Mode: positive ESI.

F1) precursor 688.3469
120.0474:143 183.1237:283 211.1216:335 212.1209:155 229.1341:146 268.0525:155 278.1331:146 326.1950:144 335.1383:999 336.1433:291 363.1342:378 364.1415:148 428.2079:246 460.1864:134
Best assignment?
No annotation. Retention time: 4.1 min.

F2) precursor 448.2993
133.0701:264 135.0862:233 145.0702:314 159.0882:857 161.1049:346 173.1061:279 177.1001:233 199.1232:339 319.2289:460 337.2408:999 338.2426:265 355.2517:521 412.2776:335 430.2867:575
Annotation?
Losses from the precursor: H2O to 430.2867, 2 H2O to 412.2776. Retention time: 3.9 min.

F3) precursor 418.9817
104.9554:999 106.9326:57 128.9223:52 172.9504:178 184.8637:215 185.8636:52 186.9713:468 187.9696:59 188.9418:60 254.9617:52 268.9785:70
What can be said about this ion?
Reads as inorganic or metal-containing ion. Confidence 0.80. Retention time: 6.3 min.

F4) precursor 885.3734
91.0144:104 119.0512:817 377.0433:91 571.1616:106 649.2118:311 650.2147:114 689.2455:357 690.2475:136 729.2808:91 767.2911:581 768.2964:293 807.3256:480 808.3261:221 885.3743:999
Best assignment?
Best ion formula, uncertain: C42H61O20+. This ion alone may not settle the call. Confidence 0.70. Retention time: 6.6 min.
Annotated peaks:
885.3743 C42H61O20+ (precursor)
807.3256 C36H55O20+ (C6H6 lost)
768.2964 C40H48O15+•
767.2911 C40H47O15+
729.2808 C30H49O20+
649.2118 C31H37O15+

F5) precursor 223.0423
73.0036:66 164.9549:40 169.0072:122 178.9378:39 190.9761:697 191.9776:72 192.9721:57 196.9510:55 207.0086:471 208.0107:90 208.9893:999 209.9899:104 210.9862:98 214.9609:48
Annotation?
Reads as inorganic or metal-containing ion. This scan alone may not settle the call. Confidence 0.63. Retention time: 4.0 min.

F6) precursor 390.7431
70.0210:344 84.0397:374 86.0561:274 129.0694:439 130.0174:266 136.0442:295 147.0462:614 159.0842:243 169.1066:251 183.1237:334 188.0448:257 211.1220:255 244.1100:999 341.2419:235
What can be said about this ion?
Small ions: 129.0694 C10H9+. Retention time: 2.7 min.

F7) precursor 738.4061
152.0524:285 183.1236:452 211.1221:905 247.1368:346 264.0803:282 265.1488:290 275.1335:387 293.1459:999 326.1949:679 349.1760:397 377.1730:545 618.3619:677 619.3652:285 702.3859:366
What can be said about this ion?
Losses from the precursor: 2 H2O to 702.3859. Retention time: 3.0 min.

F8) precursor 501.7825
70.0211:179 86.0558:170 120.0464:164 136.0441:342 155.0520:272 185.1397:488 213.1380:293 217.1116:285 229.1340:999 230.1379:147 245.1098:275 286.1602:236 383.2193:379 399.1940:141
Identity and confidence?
No annotation. Retention time: 3.5 min.

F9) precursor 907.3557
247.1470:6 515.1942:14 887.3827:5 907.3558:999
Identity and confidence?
Best ion formula, uncertain: C42H60NaO20+. This scan alone may not settle the call. Confidence 0.69. Retention time: 6.6 min.
Annotated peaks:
907.3558 C42H60NaO20+ (precursor)
515.1942 C18H36NaO15+
247.1470 C19H19+

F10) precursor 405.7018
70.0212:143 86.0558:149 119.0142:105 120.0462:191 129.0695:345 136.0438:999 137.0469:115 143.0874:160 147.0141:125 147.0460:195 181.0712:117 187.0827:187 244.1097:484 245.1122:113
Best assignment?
Small ions: 129.0695 C10H9+. Retention time: 2.4 min.

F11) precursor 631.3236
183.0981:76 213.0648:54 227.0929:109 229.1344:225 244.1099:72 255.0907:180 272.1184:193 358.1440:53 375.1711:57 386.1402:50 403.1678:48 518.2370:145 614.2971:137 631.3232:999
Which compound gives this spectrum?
Losses from the precursor: NH3 to 614.2971. Retention time: 2.5 min.

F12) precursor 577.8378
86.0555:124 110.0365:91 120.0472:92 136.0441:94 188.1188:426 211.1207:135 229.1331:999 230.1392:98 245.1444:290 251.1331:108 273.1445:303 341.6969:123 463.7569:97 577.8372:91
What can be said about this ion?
No annotation. Retention time: 4.0 min.

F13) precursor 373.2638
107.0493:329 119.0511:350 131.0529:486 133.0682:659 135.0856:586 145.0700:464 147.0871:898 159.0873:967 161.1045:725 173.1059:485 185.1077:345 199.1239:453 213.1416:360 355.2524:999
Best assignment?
Losses from the precursor: H2O to 355.2524. Small ions: 107.0493 C7H7O+. Retention time: 4.0 min.

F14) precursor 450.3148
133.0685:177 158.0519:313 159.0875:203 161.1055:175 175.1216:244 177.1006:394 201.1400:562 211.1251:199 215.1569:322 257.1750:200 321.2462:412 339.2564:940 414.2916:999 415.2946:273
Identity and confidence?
Losses from the precursor: 2 H2O to 414.2916. Retention time: 4.2 min.

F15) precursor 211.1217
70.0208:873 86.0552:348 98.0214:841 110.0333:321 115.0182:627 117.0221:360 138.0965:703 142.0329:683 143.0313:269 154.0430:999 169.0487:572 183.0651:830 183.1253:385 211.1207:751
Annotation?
Losses from the precursor: CO to 183.1253. Retention time: 3.8 min.

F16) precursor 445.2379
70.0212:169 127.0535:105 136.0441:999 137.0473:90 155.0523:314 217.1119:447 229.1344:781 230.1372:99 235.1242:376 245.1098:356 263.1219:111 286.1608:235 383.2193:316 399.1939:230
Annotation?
Probably not a sample metabolite as such: magnesium adduct ion, MgC17H38N2O8Na+. Confidence 0.53. Retention time: 3.4 min.

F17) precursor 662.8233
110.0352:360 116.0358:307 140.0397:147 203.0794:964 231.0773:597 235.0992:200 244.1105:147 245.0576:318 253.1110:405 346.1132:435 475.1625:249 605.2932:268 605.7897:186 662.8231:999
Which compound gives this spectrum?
Unknown. Retention time: 2.6 min.

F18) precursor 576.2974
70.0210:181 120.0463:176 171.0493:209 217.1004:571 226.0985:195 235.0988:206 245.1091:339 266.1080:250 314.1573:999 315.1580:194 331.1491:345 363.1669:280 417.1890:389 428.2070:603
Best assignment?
No annotation. Retention time: 2.4 min.

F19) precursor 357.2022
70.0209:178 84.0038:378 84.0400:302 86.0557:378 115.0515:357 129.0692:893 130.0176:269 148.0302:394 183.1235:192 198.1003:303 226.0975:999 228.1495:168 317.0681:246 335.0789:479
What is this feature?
Small ions: 129.0692 C10H9+. Retention time: 2.4 min.

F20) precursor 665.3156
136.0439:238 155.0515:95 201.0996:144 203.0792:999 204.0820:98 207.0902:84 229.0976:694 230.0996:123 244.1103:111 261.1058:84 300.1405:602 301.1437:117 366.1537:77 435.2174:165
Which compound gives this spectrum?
Unassigned. Retention time: 2.4 min.

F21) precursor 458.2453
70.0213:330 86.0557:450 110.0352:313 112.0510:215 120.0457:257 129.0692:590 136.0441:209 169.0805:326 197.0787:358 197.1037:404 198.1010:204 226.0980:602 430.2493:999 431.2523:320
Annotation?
Losses from the precursor: CO to 430.2493. Small ions: 129.0692 C10H9+. Retention time: 3.0 min.

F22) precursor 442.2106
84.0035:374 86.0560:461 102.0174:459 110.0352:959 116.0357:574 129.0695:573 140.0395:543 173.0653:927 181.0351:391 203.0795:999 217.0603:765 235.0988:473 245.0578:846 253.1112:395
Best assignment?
Small ions: 129.0695 C10H9+. Retention time: 2.6 min.

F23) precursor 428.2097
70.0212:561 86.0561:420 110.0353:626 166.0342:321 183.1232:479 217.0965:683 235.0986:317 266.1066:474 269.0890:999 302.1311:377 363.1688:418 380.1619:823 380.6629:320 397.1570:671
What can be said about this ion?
Probably not a sample metabolite as such: calcium adduct ion, CaC17H39NO6Cl+. Confidence 0.59. Retention time: 2.5 min.

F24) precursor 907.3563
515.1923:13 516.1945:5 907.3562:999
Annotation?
Best ion formula, uncertain: C42H60NaO20+. This scan alone may not settle the call. Confidence 0.70. Retention time: 6.6 min.

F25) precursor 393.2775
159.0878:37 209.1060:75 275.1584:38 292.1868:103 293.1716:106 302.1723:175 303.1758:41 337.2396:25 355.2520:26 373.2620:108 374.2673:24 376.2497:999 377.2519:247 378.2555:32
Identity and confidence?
Losses from the precursor: NH3 to 376.2497. Candidate ion formulas, none certain: C19H41N2O4S+ (42% of fragment height); C22H37N2O4+ (27% of fragment height). Retention time: 4.4 min.

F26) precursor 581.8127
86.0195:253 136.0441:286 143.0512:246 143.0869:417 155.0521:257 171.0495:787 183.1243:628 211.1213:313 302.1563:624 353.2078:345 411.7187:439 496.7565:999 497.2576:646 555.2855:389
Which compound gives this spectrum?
No annotation. Retention time: 2.6 min.

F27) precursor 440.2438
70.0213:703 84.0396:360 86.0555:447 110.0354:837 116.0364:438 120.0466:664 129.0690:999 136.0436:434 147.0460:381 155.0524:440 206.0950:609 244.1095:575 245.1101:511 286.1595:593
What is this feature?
Unassigned. Retention time: 2.7 min.

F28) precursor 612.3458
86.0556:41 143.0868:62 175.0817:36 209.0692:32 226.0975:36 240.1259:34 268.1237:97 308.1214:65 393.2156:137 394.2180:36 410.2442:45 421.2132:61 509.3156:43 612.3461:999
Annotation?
Unassigned. Retention time: 2.4 min.

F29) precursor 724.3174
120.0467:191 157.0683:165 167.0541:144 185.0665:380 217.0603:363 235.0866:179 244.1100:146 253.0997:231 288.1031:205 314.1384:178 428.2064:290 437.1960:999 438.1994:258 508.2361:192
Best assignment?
No confident match or formula. Retention time: 2.5 min.

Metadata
Species: Paenibacillus
Acquired on: impact HD
Preparation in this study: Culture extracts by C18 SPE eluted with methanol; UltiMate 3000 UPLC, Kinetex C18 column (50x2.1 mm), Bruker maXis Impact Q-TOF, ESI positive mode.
Sample: material: bacterial culture extract; time: 96 h; medium: BHI
Project: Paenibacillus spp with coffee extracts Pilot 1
Tags: Paenibacillus, Coffee
